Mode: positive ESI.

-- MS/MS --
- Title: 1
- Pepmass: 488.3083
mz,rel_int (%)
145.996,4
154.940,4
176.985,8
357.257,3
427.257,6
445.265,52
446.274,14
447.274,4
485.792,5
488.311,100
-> Probably LPE O-18:1, C23H48NO6P, as [M+Na]+. Eluted at 519 s.
Annotated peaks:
  145.996: C2H6NNaO3P+
  427.257: C21H41NaO5P+ (loss of C2H7NO)
  445.265: C21H43NaO6P+ (loss of C2H5N)
  488.311: C23H48NNaO6P+ precursor

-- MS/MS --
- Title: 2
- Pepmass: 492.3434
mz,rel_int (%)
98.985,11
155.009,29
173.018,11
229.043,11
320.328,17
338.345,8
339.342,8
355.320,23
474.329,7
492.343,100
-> Ion formula C25H51NO6P+; adduct and structure open. This scan alone may not settle the call. Eluted at 530 s.

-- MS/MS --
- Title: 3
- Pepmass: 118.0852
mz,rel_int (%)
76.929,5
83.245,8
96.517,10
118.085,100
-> Ion formula C5H12NO2+; adduct and structure open. This scan alone may not settle the call. Eluted at 522 s.

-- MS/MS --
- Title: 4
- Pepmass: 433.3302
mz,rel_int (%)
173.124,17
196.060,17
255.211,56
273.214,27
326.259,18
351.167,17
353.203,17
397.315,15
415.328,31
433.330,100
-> Best ion formula, uncertain: C27H45O4+. Eluted at 496 s.

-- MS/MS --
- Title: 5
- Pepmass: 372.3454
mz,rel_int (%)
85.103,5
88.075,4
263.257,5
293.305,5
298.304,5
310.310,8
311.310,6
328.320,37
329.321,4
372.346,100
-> Best ion formula, uncertain: C22H46NO3+. Eluted at 491 s.
Annotated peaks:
  88.075: C4H10NO+
  310.310: C20H40NO+ (loss of C2H6O2)
  328.320: C20H42NO2+ (loss of C2H4O)
  372.346: C22H46NO3+ precursor

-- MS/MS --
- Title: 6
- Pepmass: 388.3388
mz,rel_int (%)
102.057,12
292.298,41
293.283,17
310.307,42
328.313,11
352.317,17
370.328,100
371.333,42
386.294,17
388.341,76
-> Probably Cer 22:0;O3, C22H45NO4, as [M+H]+. Eluted at 524 s.
Annotated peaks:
  292.298: C20H38N+ (loss of C2H8O4)
  293.283: C20H37O+ (loss of C2H9NO3)
  310.307: C20H40NO+ (loss of C2H6O3)
  352.317: C22H42NO2+ (loss of 2 H2O)
  370.328: C22H44NO3+ (loss of H2O)
  388.341: C22H46NO4+ precursor

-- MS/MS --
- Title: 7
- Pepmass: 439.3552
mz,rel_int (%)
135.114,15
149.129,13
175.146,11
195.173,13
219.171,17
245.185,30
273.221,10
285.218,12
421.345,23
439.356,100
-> Ion formula C30H47O2+; adduct and structure open. Eluted at 529 s.
Annotated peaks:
  135.114: C10H15+
  175.146: C13H19+
  195.173: C13H23O+
  219.171: C15H23O+
  273.221: C19H29O+ (loss of C11H18O)
  285.218: C20H29O+ (loss of C10H18O)
  421.345: C30H45O+ (loss of H2O)
  439.356: C30H47O2+ precursor

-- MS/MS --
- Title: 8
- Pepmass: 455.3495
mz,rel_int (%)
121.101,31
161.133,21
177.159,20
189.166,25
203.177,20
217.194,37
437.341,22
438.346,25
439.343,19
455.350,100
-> Ion formula C30H47O3+; adduct and structure open. Eluted at 500 s.

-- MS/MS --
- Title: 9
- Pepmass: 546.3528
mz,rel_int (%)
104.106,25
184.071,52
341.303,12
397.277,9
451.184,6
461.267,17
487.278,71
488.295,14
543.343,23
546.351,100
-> Probably LPC 18:0, C26H54NO7P, as [M+Na]+. Eluted at 508 s.
Annotated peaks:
  104.106: C5H14NO+
  341.303: C21H41O3+
  487.278: C23H45NaO7P+ (loss of C3H9N)
  546.351: C26H54NNaO7P+ precursor

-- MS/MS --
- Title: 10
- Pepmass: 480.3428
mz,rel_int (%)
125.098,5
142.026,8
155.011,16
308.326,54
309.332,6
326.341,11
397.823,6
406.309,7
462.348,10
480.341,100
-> Best ion formula, uncertain: C24H51NO6P+. Eluted at 546 s.
Annotated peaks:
  142.026: C2H9NO4P+
  308.326: C21H42N+ (loss of C3H9O6P)
  326.341: C21H44NO+ (loss of C3H7O5P)
  480.341: C24H51NO6P+ precursor

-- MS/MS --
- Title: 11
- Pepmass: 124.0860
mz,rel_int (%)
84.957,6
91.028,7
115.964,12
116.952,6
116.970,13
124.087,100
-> Best ion formula, uncertain: C6H10N3+. Eluted at 556 s.

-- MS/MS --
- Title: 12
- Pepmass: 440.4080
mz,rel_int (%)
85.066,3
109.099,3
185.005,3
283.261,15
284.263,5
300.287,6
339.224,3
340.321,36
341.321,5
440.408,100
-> Best ion formula, uncertain: C27H54NO3+. This scan alone may not settle the call. Eluted at 507 s.
Annotated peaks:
  109.099: C8H13+
  283.261: C18H35O2+ (loss of C9H19NO)
  300.287: C18H38NO2+ (loss of C9H16O)
  340.321: C21H42NO2+ (loss of C6H12O)
  440.408: C27H54NO3+ precursor

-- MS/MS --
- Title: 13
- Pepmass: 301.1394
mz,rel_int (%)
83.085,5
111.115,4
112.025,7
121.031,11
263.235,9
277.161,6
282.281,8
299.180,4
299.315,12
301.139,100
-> Best ion formula, uncertain: C16H22NaO4+. This scan alone may not settle the call. Eluted at 488 s.

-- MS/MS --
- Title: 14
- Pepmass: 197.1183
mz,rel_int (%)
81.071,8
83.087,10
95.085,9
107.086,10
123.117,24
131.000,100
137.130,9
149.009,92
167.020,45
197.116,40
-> Precursor loses C2H2O3 to 123.117. Low-mass fragments fit 123.117 C9H15+, 95.085 C7H11+. Eluted at 542 s.

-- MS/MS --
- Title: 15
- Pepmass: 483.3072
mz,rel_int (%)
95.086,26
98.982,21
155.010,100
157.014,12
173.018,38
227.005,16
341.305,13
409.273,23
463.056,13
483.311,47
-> Best ion formula, uncertain: C23H48O8P+. This ion alone may not settle the call. Eluted at 535 s.
Annotated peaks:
  95.086: C7H11+
  155.010: C3H8O5P+
  173.018: C3H10O6P+
  341.305: C21H41O3+ (loss of C2H7O5P)

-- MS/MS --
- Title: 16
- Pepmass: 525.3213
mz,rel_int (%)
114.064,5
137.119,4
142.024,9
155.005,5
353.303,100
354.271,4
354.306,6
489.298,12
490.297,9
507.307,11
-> Likely formula C25H49O9P ([M+H]+, ion C25H50O9P+). This scan alone may not settle the call. Eluted at 538 s.
Annotated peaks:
  353.303: C22H41O3+ (loss of C3H9O6P)
  507.307: C25H48O8P+ (loss of H2O)

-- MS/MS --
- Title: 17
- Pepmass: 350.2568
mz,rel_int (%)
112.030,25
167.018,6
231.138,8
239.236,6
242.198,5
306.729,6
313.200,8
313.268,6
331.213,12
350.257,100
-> Not annotated. Eluted at 568 s.

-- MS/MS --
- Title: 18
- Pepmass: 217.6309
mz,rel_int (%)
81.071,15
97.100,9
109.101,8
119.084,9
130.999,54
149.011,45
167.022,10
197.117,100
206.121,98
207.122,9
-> Not annotated. Eluted at 549 s.

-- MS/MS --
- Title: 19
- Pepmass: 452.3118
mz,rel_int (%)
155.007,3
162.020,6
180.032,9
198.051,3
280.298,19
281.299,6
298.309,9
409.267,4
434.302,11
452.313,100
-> Likely formula C22H46NO6P ([M+H]+, ion C22H47NO6P+). Eluted at 490 s.
Annotated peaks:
  198.051: C5H13NO5P+
  280.298: C19H38N+ (loss of C3H9O6P)
  298.309: C19H40NO+ (loss of C3H7O5P)
  409.267: C20H42O6P+ (loss of C2H5N)
  434.302: C22H45NO5P+ (loss of H2O)
  452.313: C22H47NO6P+ precursor

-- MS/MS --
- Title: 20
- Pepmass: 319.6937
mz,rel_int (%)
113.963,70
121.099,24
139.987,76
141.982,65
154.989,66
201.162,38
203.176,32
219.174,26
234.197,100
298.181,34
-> Unassigned. Eluted at 512 s.

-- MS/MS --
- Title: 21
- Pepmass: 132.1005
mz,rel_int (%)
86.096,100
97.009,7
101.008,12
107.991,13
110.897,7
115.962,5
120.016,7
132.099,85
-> Formula candidates: C6H14NO2+ 0.17. Precursor loses CH2O2 to 86.096. Low-mass fragments fit 86.096 C5H12N+. Eluted at 519 s.

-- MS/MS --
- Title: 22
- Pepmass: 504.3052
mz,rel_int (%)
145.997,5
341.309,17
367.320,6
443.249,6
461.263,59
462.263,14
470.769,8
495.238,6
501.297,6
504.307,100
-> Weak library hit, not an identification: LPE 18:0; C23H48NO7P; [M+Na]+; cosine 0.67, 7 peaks. Eluted at 503 s.

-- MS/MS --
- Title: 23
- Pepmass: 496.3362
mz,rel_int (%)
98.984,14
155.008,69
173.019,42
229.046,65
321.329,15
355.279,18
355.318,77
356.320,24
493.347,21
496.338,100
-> Ion formula C24H51NO7P+; adduct and structure open. Class: Glycerophospholipids. This scan alone may not settle the call. Eluted at 529 s.
Annotated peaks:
  98.984: H4O4P+
  155.008: C3H8O5P+
  173.019: C3H10O6P+
  355.279: C21H39O4+ (loss of C3H12NO3P)
  355.318: C22H43O3+ (loss of C2H8NO4P)
  496.338: C24H51NO7P+ precursor

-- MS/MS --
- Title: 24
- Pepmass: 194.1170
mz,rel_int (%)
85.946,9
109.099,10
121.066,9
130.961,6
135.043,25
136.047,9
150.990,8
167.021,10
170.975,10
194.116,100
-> Best ion formula, uncertain: C11H16NO2+. Eluted at 567 s.

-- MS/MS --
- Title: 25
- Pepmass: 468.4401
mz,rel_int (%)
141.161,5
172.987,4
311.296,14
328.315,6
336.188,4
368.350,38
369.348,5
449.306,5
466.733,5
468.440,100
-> Best ion formula, uncertain: C29H58NO3+. Eluted at 561 s.
Possible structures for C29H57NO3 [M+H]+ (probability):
  CCCCCCCCCCCCCCCCCC(=O)OCCN1C(C)(C)CC(O)CC1(C)C: 0.15
  CCCCCCCCCCCCCCCCCCOC(=O)CN1C(C)(C)CC(O)CC1(C)C: 0.06
  none of these: 0.79
Annotated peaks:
  368.350: C23H46NO2+ (loss of C6H12O)
  369.348: C27H45+ (loss of C2H13NO3)
  468.440: C29H58NO3+ precursor

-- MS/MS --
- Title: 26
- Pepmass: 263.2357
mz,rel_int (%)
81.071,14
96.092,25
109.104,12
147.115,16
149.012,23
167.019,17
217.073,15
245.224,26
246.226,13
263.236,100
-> Best ion formula, uncertain: C18H31O+. Eluted at 549 s.

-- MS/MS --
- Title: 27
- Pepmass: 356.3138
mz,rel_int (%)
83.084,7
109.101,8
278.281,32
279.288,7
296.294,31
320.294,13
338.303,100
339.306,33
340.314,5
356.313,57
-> A weak lead: Cer 21:1;O2, C21H41NO3, [M+H]+. Eluted at 517 s.
Annotated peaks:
  83.084: C6H11+
  109.101: C8H13+
  278.281: C19H36N+ (loss of C2H6O3)
  296.294: C19H38NO+ (loss of C2H4O2)
  320.294: C21H38NO+ (loss of 2 H2O)
  338.303: C21H40NO2+ (loss of H2O)
  356.313: C21H42NO3+ precursor

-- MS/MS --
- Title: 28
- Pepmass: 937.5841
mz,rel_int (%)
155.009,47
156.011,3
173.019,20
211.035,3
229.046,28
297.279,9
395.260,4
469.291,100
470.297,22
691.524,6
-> Best ion formula, uncertain: C44H91O16P2+. Eluted at 499 s.
Annotated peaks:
  155.009: C3H8O5P+
  173.019: C3H10O6P+

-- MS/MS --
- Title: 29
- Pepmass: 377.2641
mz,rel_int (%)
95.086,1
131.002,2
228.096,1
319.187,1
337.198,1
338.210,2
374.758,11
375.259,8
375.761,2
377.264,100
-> Best ion formula, uncertain: C23H37O4+. This scan alone may not settle the call. Eluted at 543 s.

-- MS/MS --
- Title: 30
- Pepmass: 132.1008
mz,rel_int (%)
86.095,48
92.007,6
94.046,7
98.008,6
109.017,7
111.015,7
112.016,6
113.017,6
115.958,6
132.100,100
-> Ion formula C6H14NO2+; adduct and structure open. This scan alone may not settle the call. Eluted at 555 s.

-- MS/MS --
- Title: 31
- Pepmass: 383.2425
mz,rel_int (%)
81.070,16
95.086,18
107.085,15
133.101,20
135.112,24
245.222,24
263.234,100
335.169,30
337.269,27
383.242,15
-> Low-mass fragments fit 133.101 C10H13+, 107.085 C8H11+, 95.086 C7H11+, 81.070 C6H9+. Eluted at 550 s.

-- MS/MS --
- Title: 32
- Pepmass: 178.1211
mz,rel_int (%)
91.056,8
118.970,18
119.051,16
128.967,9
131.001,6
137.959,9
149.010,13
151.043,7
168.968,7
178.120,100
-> Ion formula C11H16NO+; adduct and structure open. This scan alone may not settle the call. Eluted at 521 s.

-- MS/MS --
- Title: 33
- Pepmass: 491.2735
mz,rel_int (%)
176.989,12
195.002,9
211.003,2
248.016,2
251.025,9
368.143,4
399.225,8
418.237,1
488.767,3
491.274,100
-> Ion formula C22H45NaO8P+; adduct and structure open. This scan alone may not settle the call. Eluted at 498 s.
Annotated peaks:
  195.002: C3H9NaO6P+
  491.274: C22H45NaO8P+ precursor

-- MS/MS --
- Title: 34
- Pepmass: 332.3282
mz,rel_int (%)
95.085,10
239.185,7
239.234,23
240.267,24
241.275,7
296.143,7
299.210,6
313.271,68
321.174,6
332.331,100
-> Ion formula C23H42N+; adduct and structure open. This scan alone may not settle the call. Eluted at 491 s.

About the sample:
Species: Mus musculus
Instrument: maXis
Preparation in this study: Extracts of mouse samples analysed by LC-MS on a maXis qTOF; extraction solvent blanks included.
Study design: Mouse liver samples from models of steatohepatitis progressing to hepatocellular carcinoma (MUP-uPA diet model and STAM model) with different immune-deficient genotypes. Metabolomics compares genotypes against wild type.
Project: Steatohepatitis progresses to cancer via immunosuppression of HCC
